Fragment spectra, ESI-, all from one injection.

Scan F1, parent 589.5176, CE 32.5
60.9760	7
73.8978	8
92.0997	20
128.9245	7
137.8981	9
143.8313	9
197.9679	8
214.9157	7
283.2640	100	C18H35O2-
589.5226	11	C36H70NaO4- precursor
Interpretation: Ion C36H70NaO4-, likely [M+Na-2H]- of C36H72O4; structure open. This ion alone may not settle the call. RT = 175 s

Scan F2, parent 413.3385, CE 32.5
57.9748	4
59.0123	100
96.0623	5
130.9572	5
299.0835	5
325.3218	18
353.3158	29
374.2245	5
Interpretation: Best ion formula, uncertain: C23H45N2O4-. Much of the strong signal is not assigned to this ion. RT = 166 s

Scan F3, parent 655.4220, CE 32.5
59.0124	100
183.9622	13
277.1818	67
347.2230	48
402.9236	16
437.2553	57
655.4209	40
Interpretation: Best ion formula, uncertain: C39H59O8-. The call may need more than this one scan. RT = 179 s

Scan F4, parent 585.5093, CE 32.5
53.0397	3
92.0999	5
255.2327	100	C16H31O2-
255.2598	5
Interpretation: Best ion formula, uncertain: C35H69O6-. RT = 162 s

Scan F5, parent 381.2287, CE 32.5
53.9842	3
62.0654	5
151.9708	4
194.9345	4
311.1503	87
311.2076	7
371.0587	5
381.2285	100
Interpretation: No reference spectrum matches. Candidate ion formulas, none certain: C18H34FO7- 0.95. If C18H34FO7-: peaks explained: 311.2076 C14H31O7-, 311.1503 C13H24FO7-. RT = 170 s

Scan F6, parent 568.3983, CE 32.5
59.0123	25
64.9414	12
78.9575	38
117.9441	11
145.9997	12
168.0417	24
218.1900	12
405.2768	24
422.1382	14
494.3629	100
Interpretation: Ion formula C28H59NO8P-; adduct and structure open. A better scan would help confirm this. RT = 162 s

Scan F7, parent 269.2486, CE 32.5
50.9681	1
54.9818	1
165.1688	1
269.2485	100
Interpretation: Ion formula C17H33O2-; adduct and structure open. RT = 167 s

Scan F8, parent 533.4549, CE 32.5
92.0986	7
101.9856	3
255.2327	100	C16H31O2-
533.4550	12	C32H62NaO4- precursor
Interpretation: Ion C32H62NaO4-, likely [M+Na-2H]- of C32H64O4; structure open. This ion alone may not settle the call. RT = 161 s

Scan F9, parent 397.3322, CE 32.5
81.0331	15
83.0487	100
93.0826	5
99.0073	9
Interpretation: Ion formula C24H45O4-; adduct and structure open. A better scan would help confirm this. Much of the strong signal is not assigned to this ion. RT = 180 s

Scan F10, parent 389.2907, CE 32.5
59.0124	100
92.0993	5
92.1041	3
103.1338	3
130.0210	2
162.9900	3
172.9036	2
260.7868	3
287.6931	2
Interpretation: Best ion formula, uncertain: C21H41O6-. A better scan would help confirm this. RT = 161 s

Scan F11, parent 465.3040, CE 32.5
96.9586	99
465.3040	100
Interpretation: Ion formula C27H45O4S-; adduct and structure open. RT = 163 s

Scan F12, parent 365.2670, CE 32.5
59.0123	16
92.1023	3
283.2642	100	C18H35O2- (C2H3NaO2 lost)
365.2648	6	C20H38NaO4- precursor
Interpretation: Best ion formula, uncertain: C20H38NaO4-. This ion alone may not settle the call. RT = 174 s

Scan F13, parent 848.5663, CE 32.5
92.1000	15
212.0647	17
255.2316	86	C16H31O2-
311.2226	100	C18H31O4-
450.9055	17
766.8649	20
774.5435	17
Interpretation: Ion formula C44H83NO12P-; adduct and structure open. A better scan would help confirm this. RT = 169 s

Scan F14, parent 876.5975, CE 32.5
92.1016	13
283.2643	44	C18H35O2-
307.0937	15	C12H20O7P-
311.2229	100
581.9568	14
802.5638	19
Interpretation: Ion C46H87NO12P-, likely [M+CH3COO]- of C44H84NO10P; structure open. RT = 177 s

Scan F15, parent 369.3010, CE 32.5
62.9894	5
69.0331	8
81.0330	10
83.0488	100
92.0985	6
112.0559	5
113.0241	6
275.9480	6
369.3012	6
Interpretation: Ion C22H41O4-, likely [M-H]- of C22H42O4; structure open. RT = 169 s

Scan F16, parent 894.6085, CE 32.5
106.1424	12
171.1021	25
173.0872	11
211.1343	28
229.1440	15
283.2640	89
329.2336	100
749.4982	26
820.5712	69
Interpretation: Best ion formula, uncertain: C46H89NO13P-. RT = 166 s

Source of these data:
Species: Homo sapiens
MS platform: Thermo Q Exactive Orbitrap
Preparation in this study: 10 million reticulocytes extracted in cold MeOH:MeCN:H2O (5:3:2); UHPLC-MS on Thermo Q Exactive, positive and negative polarity, metabolomics and lipidomics; LipidSearch for lipids.
Run details: method: lipidomics, negative mode; material: cultured CD34+-derived reticulocytes; extract: MeOH:MeCN:H2O (5:3:2)
Dataset: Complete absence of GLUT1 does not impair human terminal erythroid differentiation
